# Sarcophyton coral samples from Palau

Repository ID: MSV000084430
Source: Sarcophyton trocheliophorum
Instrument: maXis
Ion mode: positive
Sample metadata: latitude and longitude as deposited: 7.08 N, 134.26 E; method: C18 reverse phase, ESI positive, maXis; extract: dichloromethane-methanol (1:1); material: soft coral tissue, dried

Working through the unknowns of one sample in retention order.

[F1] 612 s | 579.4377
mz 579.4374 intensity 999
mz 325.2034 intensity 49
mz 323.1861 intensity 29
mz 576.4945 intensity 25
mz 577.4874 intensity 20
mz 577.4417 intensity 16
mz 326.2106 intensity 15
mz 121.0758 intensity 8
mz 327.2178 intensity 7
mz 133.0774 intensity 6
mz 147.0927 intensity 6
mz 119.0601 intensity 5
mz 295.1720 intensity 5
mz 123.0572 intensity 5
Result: Fragments with one fitting formula: 119.0601 C7H7N2+.

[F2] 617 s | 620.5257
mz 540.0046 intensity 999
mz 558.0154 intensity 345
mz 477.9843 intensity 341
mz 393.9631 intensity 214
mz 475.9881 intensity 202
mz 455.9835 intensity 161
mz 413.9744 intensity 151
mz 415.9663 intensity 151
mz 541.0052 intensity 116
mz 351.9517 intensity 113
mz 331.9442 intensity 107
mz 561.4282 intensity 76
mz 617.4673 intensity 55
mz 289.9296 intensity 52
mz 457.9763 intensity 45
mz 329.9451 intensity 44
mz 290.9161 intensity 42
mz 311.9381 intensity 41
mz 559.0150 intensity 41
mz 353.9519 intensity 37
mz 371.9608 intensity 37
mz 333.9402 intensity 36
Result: Likely inorganic or metal-containing ion.

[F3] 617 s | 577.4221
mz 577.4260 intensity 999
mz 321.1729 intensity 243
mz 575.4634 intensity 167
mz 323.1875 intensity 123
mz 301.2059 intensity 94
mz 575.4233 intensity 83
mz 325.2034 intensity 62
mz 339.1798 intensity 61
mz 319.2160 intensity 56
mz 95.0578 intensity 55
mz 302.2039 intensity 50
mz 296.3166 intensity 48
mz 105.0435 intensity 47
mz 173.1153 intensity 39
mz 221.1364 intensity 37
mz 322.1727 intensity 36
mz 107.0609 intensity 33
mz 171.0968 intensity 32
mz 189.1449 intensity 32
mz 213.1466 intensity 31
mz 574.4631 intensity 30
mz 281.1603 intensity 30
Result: Fragments with one fitting formula: 107.0609 C6H7N2+.
